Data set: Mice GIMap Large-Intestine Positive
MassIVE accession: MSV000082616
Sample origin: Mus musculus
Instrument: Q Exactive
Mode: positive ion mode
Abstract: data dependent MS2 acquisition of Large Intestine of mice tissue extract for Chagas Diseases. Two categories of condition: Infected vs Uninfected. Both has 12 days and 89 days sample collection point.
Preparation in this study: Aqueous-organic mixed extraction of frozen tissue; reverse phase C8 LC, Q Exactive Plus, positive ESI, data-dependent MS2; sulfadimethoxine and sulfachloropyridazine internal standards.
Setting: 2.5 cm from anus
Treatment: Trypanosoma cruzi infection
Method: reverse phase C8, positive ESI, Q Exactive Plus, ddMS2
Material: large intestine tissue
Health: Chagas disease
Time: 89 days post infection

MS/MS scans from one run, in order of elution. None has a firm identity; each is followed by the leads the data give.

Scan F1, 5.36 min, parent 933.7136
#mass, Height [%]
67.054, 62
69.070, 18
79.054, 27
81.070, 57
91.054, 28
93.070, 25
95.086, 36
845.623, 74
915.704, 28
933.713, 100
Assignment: Best ion formula, uncertain: C57H98NaO8+. Estimated probability 0.65.
Peak assignments: 933.713 = C57H98NaO8+ (precursor); 915.704 = C57H96NaO7+; 95.086 = C7H11+; 93.070 = C7H9+; 91.054 = C7H7+; 81.070 = C6H9+; 79.054 = C6H7+; 69.070 = C5H9+; 67.054 = C5H7+

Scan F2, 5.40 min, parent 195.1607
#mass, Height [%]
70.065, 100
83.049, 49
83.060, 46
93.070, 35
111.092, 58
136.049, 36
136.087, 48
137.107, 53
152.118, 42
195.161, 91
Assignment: Best ion formula, uncertain: C10H19N4+. This scan alone may not settle the call. Estimated probability 0.73.
Peak assignments: 195.161 = C10H19N4+ (precursor); 152.118 = C8H14N3+; 137.107 = C8H13N2+; 136.087 = C7H10N3+; 111.092 = C6H11N2+; 93.070 = C7H9+; 83.060 = C4H7N2+; 70.065 = C4H8N+

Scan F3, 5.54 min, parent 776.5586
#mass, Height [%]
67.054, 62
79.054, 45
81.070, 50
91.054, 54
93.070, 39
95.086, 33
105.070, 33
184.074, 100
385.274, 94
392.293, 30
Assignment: Best ion formula, uncertain: C45H79NO7P+. Class: Glycerophospholipids. Estimated probability 0.85.
Peak assignments: 392.293 = C20H43NO4P+; 385.274 = C25H37O3+; 184.074 = C5H15NO4P+; 105.070 = C8H9+; 95.086 = C7H11+; 93.070 = C7H9+; 91.054 = C7H7+; 81.070 = C6H9+; 79.054 = C6H7+; 67.054 = C5H7+

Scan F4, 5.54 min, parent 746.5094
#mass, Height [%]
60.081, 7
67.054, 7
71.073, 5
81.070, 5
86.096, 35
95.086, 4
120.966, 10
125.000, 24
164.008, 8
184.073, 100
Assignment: Best ion formula, uncertain: C41H74NNaO7P+. Class: Glycerophospholipids. This scan alone may not settle the call. Estimated probability 0.71.
Peak assignments: 164.008 = C2H8NNaO4P+; 95.086 = C7H11+; 86.096 = C5H12N+; 81.070 = C6H9+; 67.054 = C5H7+; 60.081 = C3H10N+

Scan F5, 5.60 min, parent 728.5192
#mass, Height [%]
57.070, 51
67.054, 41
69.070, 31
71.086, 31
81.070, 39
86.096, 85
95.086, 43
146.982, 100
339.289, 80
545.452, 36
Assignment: C38H76NNaO8P+; most likely C38H76NO8P as [M+Na]+. No structure assigned. Class: Glycerophospholipids. Estimated probability 0.78.
Peak assignments: 339.289 = C21H39O3+; 146.982 = C2H5NaO4P+; 95.086 = C7H11+; 86.096 = C5H12N+; 81.070 = C6H9+; 71.086 = C5H11+; 69.070 = C5H9+; 67.054 = C5H7+; 57.070 = C4H9+

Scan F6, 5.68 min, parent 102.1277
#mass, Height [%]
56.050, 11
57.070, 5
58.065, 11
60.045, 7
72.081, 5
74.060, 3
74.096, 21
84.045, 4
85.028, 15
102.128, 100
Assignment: Likely Triethylamine, CCN(CC)CC (C6H15N, [M+H]+). Class: Organonitrogen compounds. Estimated probability 0.73.
Peak assignments: 102.128 = C6H16N+ (precursor); 74.096 = C4H12N+; 72.081 = C4H10N+; 58.065 = C3H8N+; 57.070 = C4H9+
Structure candidates for C6H15N [M+H]+, most likely first: Triethylamine, CCN(CC)CC: 0.73; none of these: 0.27

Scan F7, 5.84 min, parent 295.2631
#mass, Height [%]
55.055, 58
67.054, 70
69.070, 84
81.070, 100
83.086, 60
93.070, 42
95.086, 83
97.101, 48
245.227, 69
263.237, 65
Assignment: A weak lead: FA 18:1;O methyl ester, C19H36O3, [M+H-H2O]+. Estimated probability 0.66.
Peak assignments: 263.237 = C18H31O+; 245.227 = C18H29+; 97.101 = C7H13+; 95.086 = C7H11+; 93.070 = C7H9+; 83.086 = C6H11+; 81.070 = C6H9+; 69.070 = C5H9+; 67.054 = C5H7+; 55.055 = C4H7+

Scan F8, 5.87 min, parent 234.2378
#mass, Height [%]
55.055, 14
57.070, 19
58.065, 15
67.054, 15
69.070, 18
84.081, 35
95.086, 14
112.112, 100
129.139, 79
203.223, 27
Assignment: Unknown.

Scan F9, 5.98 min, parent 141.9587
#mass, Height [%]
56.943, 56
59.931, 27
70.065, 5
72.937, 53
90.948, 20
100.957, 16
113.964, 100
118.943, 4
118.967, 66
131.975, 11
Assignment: Reads as inorganic or metal-containing ion. Estimated probability 0.80.

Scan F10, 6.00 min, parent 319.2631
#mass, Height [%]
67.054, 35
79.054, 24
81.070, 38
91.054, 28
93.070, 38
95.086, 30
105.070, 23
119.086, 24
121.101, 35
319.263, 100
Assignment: A weak lead: FA 20:3;O methyl ester, C21H36O3, [M+H-H2O]+. Estimated probability 0.73.
Peak assignments: 319.263 = C21H35O2+ (precursor); 121.101 = C9H13+; 119.086 = C9H11+; 105.070 = C8H9+; 95.086 = C7H11+; 93.070 = C7H9+; 91.054 = C7H7+; 81.070 = C6H9+; 79.054 = C6H7+; 67.054 = C5H7+

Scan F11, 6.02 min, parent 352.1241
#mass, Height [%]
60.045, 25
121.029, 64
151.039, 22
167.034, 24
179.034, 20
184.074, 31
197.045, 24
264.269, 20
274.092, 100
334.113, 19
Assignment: Mass differences fit H2O to 334.113. Small ions: 60.045 C2H6NO+.

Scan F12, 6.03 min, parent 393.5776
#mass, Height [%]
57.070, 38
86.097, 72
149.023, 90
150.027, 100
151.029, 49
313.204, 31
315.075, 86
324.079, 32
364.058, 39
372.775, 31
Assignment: Small ions: 86.097 C5H12N+, 57.070 C4H9+. Often a marker: 86.097 (leucine or isoleucine immonium); isomers are possible.

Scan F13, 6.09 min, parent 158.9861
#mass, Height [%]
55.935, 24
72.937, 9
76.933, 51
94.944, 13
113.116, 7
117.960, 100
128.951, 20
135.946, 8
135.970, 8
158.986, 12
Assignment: Reads as inorganic or metal-containing ion. Estimated probability 0.80.

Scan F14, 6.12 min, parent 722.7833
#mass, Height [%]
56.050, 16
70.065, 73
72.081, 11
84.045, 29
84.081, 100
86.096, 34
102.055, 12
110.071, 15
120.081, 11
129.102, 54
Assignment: Small ions: 129.102 C6H13N2O+, 120.081 C8H10N+, 110.071 C5H8N3+, 102.055 C4H8NO2+, 86.096 C5H12N+, 84.081 C5H10N+, 84.045 C4H6NO+, 72.081 C4H10N+, 70.065 C4H8N+, 56.050 C3H6N+. Often a marker: 110.071 (histidine immonium), 84.081 (lysine or pipecolate immonium), 84.045 (glutamate or glutamine fragment); isomers are possible.

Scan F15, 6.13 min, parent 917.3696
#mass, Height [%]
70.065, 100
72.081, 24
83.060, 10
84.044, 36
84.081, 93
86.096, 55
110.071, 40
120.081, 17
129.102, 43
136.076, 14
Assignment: Small ions: 136.076 C8H10NO+, 129.102 C6H13N2O+, 120.081 C8H10N+, 110.071 C5H8N3+, 86.096 C5H12N+, 84.081 C5H10N+, 84.044 C4H6NO+, 83.060 C4H7N2+, 72.081 C4H10N+, 70.065 C4H8N+. Often a marker: 120.081 (phenylalanine immonium), 110.071 (histidine immonium), 86.096 (leucine or isoleucine immonium); isomers are possible.

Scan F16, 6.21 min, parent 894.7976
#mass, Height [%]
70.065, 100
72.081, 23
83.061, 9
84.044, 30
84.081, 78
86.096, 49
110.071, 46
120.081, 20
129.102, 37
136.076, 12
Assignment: Small ions: 136.076 C8H10NO+, 129.102 C6H13N2O+, 120.081 C8H10N+, 110.071 C5H8N3+, 86.096 C5H12N+, 84.081 C5H10N+, 84.044 C4H6NO+, 83.061 C4H7N2+, 72.081 C4H10N+, 70.065 C4H8N+. Often a marker: 120.081 (phenylalanine immonium), 110.071 (histidine immonium), 86.096 (leucine or isoleucine immonium); isomers are possible.

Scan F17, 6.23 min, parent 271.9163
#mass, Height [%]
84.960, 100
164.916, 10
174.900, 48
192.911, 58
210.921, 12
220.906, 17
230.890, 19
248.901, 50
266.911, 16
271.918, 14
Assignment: Reads as inorganic or metal-containing ion. Estimated probability 0.80.

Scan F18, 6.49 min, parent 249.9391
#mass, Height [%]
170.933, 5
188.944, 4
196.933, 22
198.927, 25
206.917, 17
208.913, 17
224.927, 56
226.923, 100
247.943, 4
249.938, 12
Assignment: Reads as inorganic or metal-containing ion. Estimated probability 0.80.

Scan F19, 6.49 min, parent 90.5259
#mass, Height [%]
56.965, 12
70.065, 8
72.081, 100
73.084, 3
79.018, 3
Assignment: No confident match or formula.

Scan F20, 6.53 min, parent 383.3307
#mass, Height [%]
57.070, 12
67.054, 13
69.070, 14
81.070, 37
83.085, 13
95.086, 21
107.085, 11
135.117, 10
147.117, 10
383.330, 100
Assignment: Tentatively 3,5-cholestadien-7-one, CC(C)CCCC(C)C1CCC2C3C(=O)C=C4C=CCCC4(C)C3CCC12C or a related isomer (C27H42O, [M+H]+). Class: Steroids and steroid derivatives. Estimated probability 0.51.
Peak assignments: 383.330 = C27H43O+ (precursor); 147.117 = C11H15+; 135.117 = C10H15+; 107.085 = C8H11+; 95.086 = C7H11+; 83.085 = C6H11+; 81.070 = C6H9+; 69.070 = C5H9+; 67.054 = C5H7+; 57.070 = C4H9+
Structure candidates for C27H42O [M+H]+, most likely first: 3,5-cholestadien-7-one, CC(C)CCCC(C)C1CCC2C3C(=O)C=C4C=CCCC4(C)C3CCC12C: 0.41; CC(C)CCCC(C)C1CCC2C3=CC=C4CC(=O)CCC4(C)C3CCC21C: 0.20; CC(C)CCCC(C)C1CCC2C3=CC(=O)C4CC=CCC4(C)C3CCC21C: 0.06; none of these: 0.33

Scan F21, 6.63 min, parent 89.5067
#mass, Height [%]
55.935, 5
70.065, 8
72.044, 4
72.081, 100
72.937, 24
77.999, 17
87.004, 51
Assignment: No confident match or formula.

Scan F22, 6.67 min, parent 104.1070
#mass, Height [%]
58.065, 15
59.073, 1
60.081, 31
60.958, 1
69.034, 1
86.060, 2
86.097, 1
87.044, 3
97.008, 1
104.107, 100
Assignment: Tentatively Choline, C[N+](C)(C)CCO or a related isomer (C5H14NO, [M]+). Estimated probability 0.66.
Peak assignments: 104.107 = C5H14NO+ (precursor); 86.097 = C5H12N+; 60.081 = C3H10N+; 58.065 = C3H8N+
Structure candidates for C5H14NO [M]+, most likely first: Choline, C[N+](C)(C)CCO: 0.47; none of these: 0.53

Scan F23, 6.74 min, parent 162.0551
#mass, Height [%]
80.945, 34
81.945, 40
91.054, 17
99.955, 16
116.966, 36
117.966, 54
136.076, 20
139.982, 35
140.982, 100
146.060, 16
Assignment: Composition C9H8NO2+; not identified further. This scan alone may not settle the call. Some main peaks are unassigned, so the spectrum may be mixed.

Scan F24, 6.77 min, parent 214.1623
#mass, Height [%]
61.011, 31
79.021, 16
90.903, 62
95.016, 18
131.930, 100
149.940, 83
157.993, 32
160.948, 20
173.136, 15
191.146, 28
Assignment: Best ion formula, uncertain: C12H24NS+. The call may need more than this one scan. Some main peaks are unassigned, so the spectrum may be mixed.

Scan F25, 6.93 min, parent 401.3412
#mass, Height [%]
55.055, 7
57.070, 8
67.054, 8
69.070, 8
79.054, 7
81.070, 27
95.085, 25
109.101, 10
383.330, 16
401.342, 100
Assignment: Tentatively 7-Oxocholesterol, CC(C)CCCC(C)C1CCC2C3C(=O)C=C4CC(O)CCC4(C)C3CCC12C or a related isomer (C27H44O2, [M+H]+). Class: Steroids and steroid derivatives. Estimated probability 0.61.
Peak assignments: 401.342 = C27H45O2+ (precursor); 383.330 = C27H43O+; 109.101 = C8H13+; 95.085 = C7H11+; 81.070 = C6H9+; 79.054 = C6H7+; 69.070 = C5H9+; 67.054 = C5H7+; 57.070 = C4H9+; 55.055 = C4H7+

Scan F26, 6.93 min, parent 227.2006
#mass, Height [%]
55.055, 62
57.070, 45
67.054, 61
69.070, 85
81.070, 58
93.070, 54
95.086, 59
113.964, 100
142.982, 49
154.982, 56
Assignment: Small ions: 95.086 C7H11+, 81.070 C6H9+, 69.070 C5H9+, 67.054 C5H7+, 57.070 C4H9+, 55.055 C4H7+.

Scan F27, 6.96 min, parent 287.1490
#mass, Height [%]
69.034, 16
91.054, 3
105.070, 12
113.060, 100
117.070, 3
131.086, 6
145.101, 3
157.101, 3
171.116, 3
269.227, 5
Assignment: Tentatively C=C(C)C(=O)OCCOCCOCCOC(=O)C(=C)C or a related isomer (C14H22O6, [M+H]+). Class: Carboxylic acids and derivatives. Estimated probability 0.52.
Peak assignments: 131.086 = C10H11+; 113.060 = C6H9O2+; 105.070 = C8H9+; 69.034 = C4H5O+
Structure candidates for C14H22O6 [M+H]+, most likely first: C=C(C)C(=O)OCCOCCOCCOC(=O)C(=C)C: 0.43; none of these: 0.57

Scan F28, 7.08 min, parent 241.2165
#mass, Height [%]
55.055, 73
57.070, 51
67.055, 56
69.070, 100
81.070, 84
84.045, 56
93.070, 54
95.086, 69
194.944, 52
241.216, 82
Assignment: C15H29O2+; most likely C15H28O2 as [M+H]+. No structure assigned. Estimated probability 0.75.
Peak assignments: 241.216 = C15H29O2+ (precursor); 95.086 = C7H11+; 93.070 = C7H9+; 81.070 = C6H9+; 69.070 = C5H9+; 67.055 = C5H7+; 57.070 = C4H9+; 55.055 = C4H7+

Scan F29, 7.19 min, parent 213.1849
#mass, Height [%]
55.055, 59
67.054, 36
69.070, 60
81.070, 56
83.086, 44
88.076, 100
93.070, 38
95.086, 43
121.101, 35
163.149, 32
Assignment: Small ions: 95.086 C7H11+, 83.086 C6H11+, 81.070 C6H9+, 69.070 C5H9+, 67.054 C5H7+, 55.055 C4H7+.

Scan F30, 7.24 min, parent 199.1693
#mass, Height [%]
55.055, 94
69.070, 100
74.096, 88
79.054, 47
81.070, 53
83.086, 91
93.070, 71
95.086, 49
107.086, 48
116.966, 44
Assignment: Small ions: 95.086 C7H11+, 83.086 C6H11+, 81.070 C6H9+, 69.070 C5H9+, 55.055 C4H7+.
